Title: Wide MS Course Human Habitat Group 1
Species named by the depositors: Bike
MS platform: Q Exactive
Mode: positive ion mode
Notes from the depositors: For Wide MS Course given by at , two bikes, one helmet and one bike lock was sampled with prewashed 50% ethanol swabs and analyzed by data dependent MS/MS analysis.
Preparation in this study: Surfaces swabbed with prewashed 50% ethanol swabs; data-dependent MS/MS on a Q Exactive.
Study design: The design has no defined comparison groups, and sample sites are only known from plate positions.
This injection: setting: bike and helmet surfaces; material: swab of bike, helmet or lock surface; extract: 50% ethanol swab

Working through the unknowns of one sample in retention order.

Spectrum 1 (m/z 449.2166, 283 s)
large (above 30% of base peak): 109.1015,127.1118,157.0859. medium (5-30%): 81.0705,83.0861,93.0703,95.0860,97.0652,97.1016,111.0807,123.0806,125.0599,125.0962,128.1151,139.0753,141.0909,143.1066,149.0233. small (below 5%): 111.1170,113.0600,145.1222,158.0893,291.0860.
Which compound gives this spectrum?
Tentative composition C24H33O8+. This ion alone may not settle the call.

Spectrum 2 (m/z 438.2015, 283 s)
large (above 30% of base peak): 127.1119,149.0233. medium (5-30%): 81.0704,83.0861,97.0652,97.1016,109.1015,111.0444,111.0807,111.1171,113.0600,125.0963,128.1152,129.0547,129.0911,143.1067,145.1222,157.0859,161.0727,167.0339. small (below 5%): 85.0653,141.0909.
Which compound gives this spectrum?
Fragments with one fitting formula: 157.0859 C8H13O3+, 143.1067 C8H15O2+, 129.0547 C6H9O3+, 127.1119 C8H15O+, 113.0600 C6H9O2+, 109.1015 C8H13+, 97.1016 C7H13+, 83.0861 C6H11+. Tentative formulas, best first: C24H28N3O5+ (92% of fragment height).

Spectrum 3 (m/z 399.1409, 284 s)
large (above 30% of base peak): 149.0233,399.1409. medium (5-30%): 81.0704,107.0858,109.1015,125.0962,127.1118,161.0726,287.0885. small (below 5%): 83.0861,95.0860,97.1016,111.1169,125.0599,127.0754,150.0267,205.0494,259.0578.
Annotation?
Fragments with one fitting formula: 127.1118 C8H15O+, 127.0754 C7H11O2+, 125.0599 C7H9O2+, 109.1015 C8H13+, 107.0858 C8H11+, 97.1016 C7H13+, 81.0704 C6H9+. Tentative formulas, best first: C15H28O10P+ (96% of fragment height).

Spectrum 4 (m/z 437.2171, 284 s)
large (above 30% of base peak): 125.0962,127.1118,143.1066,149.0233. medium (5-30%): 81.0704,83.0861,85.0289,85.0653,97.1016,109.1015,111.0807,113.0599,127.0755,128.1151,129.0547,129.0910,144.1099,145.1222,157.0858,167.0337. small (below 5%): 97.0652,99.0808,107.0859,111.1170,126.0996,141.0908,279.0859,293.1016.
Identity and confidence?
Fragments: 143.1066 C8H15O2+, 129.0910 C7H13O2+, 127.1118 C8H15O+, 109.1015 C8H13+. Tentative composition C23H33O8+.

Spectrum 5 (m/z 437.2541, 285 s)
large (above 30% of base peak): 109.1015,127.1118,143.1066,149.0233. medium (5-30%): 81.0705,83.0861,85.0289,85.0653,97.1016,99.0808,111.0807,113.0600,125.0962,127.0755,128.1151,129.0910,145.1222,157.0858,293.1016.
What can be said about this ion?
Tentative formulas, best first: C24H37O7+ (96% of fragment height); C25H33N4O3+ (93% of fragment height). Top candidate: [M+H]+ of C24H36O7. Assuming C24H37O7+: main product ions: 145.1222 C8H17O2+, 143.1066 C8H15O2+, 127.1118 C8H15O+, 109.1015 C8H13+.

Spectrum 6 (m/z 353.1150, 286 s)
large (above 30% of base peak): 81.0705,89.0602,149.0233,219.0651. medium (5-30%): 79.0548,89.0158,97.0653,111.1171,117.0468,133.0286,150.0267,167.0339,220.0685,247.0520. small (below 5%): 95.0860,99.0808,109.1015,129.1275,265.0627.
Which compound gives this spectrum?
Fragments with one fitting formula: 111.1171 C8H15+, 97.0653 C6H9O+, 89.0602 C4H9O2+, 81.0705 C6H9+, 79.0548 C6H7+. Often a marker: 89.0602 (polyethylene glycol unit); isomers are possible. Tentative formulas, best first: C17H22O6P+ (92% of fragment height).

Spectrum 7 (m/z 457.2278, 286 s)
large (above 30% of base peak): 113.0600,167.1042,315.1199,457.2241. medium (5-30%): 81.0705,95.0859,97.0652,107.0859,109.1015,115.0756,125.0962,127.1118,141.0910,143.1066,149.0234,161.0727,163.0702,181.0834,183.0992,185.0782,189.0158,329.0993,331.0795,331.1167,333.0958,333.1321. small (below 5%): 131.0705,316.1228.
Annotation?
Fragments with one fitting formula: 143.1066 C8H15O2+, 141.0910 C8H13O2+, 127.1118 C8H15O+, 115.0756 C6H11O2+, 113.0600 C6H9O2+, 109.1015 C8H13+, 95.0859 C7H11+, 81.0705 C6H9+.

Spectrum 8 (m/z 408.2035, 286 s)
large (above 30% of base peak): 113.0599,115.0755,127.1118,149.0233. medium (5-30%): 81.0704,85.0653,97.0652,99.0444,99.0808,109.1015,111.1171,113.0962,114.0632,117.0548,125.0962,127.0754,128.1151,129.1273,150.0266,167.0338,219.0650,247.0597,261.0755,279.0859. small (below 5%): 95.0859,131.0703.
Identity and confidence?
Fragments with one fitting formula: 127.1118 C8H15O+, 127.0754 C7H11O2+, 115.0755 C6H11O2+, 113.0599 C6H9O2+, 111.1171 C8H15+, 109.1015 C8H13+, 85.0653 C5H9O+, 81.0704 C6H9+. Tentative formulas, best first: C21H30NO7+ (89% of fragment height).

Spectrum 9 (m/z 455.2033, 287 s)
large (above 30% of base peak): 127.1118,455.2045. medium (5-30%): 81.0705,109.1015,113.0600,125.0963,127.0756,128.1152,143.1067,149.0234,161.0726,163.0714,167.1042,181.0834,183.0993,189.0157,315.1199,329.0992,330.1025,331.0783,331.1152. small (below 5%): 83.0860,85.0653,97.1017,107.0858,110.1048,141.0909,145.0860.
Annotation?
Tentative composition C24H32NaO7+.

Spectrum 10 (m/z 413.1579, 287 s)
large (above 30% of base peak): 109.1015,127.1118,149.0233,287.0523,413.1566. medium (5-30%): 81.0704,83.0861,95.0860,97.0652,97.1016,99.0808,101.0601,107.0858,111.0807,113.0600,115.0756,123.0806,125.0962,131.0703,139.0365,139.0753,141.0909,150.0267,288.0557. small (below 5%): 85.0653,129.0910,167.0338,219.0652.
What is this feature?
Fragments with one fitting formula: 141.0909 C8H13O2+, 127.1118 C8H15O+, 113.0600 C6H9O2+, 109.1015 C8H13+, 101.0601 C5H9O2+, 95.0860 C7H11+, 83.0861 C6H11+, 81.0704 C6H9+.

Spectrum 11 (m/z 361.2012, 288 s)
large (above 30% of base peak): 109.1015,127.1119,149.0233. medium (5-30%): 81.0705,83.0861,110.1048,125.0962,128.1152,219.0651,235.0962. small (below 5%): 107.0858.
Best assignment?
Tentative composition C21H29O5+. This spectrum alone may not be enough to confirm it.

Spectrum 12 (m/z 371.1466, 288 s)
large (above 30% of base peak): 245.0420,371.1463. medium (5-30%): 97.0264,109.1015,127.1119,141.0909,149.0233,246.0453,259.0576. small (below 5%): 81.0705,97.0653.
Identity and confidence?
Assigned ions: 259.0576 C12H12NaO5+, 245.0420 C11H10NaO5+, 127.1119 C8H15O+, 109.1015 C8H13+. Likely formula C19H24O6 ([M+Na]+, ion C19H24NaO6+).

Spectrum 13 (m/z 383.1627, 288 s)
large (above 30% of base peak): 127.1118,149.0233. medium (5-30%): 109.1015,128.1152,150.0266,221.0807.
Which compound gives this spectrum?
Fragments with one fitting formula: 127.1118 C8H15O+, 109.1015 C8H13+. Tentative formulas, best first: C18H27N2O5S+ (81% of fragment height).

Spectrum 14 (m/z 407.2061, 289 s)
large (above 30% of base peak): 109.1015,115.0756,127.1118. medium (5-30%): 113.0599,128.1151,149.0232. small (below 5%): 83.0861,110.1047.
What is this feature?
Assigned ions: 127.1118 C8H15O+, 115.0756 C6H11O2+, 109.1015 C8H13+. Tentative composition C22H31O7+.

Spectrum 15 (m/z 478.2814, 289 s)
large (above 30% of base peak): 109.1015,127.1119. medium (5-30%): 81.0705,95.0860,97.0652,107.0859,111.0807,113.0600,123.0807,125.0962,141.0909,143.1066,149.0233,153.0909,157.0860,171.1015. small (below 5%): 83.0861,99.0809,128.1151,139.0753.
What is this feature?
Fragments with one fitting formula: 143.1066 C8H15O2+, 141.0909 C8H13O2+, 127.1119 C8H15O+, 113.0600 C6H9O2+, 109.1015 C8H13+, 107.0859 C8H11+, 97.0652 C6H9O+, 81.0705 C6H9+. Tentative formulas, best first: C26H40NO7+ (97% of fragment height).
